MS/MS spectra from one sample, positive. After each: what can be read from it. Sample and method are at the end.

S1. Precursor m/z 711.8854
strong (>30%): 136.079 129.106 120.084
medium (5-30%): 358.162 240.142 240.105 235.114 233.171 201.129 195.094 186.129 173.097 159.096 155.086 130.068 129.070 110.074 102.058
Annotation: Fragments with one fitting formula: 129.070 C10H9+. Elutes at 5.3 min.

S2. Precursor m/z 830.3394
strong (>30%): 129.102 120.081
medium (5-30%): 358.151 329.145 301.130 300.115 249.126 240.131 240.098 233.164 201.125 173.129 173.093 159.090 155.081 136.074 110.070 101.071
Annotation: Fragments with one fitting formula: 101.071 C4H9N2O+. Elutes at 5.4 min.

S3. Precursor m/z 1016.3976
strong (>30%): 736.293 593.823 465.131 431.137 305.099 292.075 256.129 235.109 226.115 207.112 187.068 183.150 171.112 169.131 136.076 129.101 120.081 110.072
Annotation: Not annotated. Elutes at 5.4 min.

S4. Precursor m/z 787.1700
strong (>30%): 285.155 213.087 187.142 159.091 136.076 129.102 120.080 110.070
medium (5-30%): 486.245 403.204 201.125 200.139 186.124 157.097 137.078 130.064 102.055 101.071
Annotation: Fragments with one fitting formula: 159.091 C10H11N2+, 136.076 C8H10NO+, 102.055 C4H8NO2+, 101.071 C4H9N2O+. Possible markers: 159.091 (tryptophan immonium), 136.076 (tyrosine immonium). Elutes at 5.4 min.

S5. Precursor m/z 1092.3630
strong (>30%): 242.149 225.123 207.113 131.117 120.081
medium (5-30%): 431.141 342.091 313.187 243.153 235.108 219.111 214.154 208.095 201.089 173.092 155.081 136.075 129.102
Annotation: Unassigned. Elutes at 5.4 min.

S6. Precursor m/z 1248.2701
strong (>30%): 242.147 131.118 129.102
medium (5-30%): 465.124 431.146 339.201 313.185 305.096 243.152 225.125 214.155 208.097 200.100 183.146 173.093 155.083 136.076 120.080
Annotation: Fragments with one fitting formula: 136.076 C8H10NO+. Possible markers: 136.076 (tyrosine immonium). Elutes at 5.4 min.

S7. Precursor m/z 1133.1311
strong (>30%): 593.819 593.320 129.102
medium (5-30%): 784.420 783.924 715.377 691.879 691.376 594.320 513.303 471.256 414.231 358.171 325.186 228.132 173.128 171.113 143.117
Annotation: No confident match or formula. Elutes at 5.4 min.

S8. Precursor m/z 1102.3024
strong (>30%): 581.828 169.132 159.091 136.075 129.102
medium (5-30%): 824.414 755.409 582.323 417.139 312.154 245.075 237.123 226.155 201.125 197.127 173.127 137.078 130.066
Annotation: Fragments with one fitting formula: 159.091 C10H11N2+. Possible markers: 159.091 (tryptophan immonium). Elutes at 5.4 min.

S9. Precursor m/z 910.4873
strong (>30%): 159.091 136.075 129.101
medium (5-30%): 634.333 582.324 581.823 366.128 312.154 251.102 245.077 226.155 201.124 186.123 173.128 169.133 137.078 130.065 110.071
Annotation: Fragments with one fitting formula: 130.065 C9H8N+. Possible markers: 130.065 (indole methylene). Elutes at 5.4 min.

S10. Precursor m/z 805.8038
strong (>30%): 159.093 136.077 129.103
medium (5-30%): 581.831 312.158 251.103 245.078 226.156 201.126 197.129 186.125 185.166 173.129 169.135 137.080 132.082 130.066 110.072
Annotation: Unassigned. Elutes at 5.4 min.

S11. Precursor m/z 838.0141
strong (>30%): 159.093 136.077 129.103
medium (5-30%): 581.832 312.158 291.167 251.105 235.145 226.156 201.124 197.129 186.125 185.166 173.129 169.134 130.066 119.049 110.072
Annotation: Fragments with one fitting formula: 169.134 C9H17N2O+. Elutes at 5.4 min.

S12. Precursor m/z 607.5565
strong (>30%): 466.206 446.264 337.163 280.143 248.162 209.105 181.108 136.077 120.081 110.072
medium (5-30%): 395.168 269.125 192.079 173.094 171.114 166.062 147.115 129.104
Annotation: No annotation. Elutes at 5.4 min.

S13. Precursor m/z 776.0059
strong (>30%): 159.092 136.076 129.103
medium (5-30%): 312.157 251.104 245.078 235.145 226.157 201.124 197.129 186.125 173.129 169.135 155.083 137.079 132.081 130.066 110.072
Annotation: Unknown. Elutes at 5.4 min.

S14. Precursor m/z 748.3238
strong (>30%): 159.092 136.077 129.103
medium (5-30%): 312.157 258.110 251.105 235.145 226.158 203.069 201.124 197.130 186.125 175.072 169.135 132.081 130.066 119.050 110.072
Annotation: Fragments with one fitting formula: 132.081 C9H10N+. Elutes at 5.4 min.

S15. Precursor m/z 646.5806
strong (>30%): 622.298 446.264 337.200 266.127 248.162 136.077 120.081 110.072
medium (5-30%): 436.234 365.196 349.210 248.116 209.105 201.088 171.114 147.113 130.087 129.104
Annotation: Fragments with one fitting formula: 130.087 C6H12NO2+. Elutes at 5.5 min.

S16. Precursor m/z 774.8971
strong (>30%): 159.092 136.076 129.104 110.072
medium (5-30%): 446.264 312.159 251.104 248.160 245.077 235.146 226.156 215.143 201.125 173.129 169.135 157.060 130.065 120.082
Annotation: Fragments with one fitting formula: 136.076 C8H10NO+, 130.065 C9H8N+. Possible markers: 136.076 (tyrosine immonium), 130.065 (indole methylene). Elutes at 5.5 min.

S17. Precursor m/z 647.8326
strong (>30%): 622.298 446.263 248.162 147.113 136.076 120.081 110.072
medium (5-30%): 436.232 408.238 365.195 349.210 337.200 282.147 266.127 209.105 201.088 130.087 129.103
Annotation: Fragments with one fitting formula: 130.087 C6H12NO2+. Elutes at 5.5 min.

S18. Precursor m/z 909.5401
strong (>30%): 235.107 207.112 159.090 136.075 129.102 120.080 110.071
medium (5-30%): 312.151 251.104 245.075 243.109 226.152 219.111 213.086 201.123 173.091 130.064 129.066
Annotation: Fragments with one fitting formula: 130.064 C9H8N+. Possible markers: 130.064 (indole methylene). Elutes at 5.5 min.

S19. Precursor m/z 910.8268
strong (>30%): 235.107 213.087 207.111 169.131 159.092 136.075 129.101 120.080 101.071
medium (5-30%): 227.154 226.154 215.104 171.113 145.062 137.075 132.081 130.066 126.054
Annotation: Fragments with one fitting formula: 132.081 C9H10N+, 101.071 C4H9N2O+. Elutes at 5.5 min.

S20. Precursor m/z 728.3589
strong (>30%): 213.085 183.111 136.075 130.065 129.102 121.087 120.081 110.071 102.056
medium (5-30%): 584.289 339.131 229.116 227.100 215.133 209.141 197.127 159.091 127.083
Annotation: Fragments with one fitting formula: 130.065 C9H8N+, 102.056 C4H8NO2+. Possible markers: 130.065 (indole methylene). Elutes at 5.6 min.

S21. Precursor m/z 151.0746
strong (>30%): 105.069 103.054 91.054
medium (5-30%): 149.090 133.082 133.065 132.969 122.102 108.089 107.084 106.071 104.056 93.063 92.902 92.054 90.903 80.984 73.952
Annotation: Precursor loses H2O to 133.065, CO2 to 107.084, CH2O2 to 105.069, C2H4O2 to 91.054. Candidate ion formulas, none certain: C9H11O2+ (46% of fragment height). Top candidate: [M+H]+ of C9H10O2. Assuming C9H11O2+: fragments: 133.065 C9H9O+, 107.084 C8H11+, 105.069 C8H9+, 103.054 C8H7+, 91.054 C7H7+. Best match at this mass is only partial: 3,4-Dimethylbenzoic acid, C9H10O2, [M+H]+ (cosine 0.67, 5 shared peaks). Elutes at 5.6 min.

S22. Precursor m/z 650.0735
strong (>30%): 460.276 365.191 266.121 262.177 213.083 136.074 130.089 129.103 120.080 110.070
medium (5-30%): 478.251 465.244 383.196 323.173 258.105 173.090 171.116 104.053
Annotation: Fragments with one fitting formula: 171.116 C13H15+. Elutes at 5.6 min.

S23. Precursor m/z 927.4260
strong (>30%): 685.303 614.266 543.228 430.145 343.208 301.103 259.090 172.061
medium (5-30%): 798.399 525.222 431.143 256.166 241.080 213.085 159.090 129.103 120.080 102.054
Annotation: Fragments with one fitting formula: 102.054 C4H8NO2+. Elutes at 5.6 min.

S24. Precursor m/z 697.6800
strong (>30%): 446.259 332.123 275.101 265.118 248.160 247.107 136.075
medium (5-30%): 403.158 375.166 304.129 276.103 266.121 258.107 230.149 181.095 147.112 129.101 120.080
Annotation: Candidate ion formulas, none certain: C43H89N2O4+ (64% of fragment height). Elutes at 5.7 min.

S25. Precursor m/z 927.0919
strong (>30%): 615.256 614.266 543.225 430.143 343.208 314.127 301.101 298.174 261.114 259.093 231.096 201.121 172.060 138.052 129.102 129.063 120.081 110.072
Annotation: No annotation. Elutes at 5.7 min.

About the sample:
Source: Homo sapiens
Mass spectrometer: maXis
Study design: Human gastrointestinal mucosal biopsies and stool were profiled by untargeted LC-MS metabolomics. Aqueous and organic extraction fractions were measured separately.
Material: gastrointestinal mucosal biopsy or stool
Method: aqueous extract, maXis
Dataset: Human dataset
MassIVE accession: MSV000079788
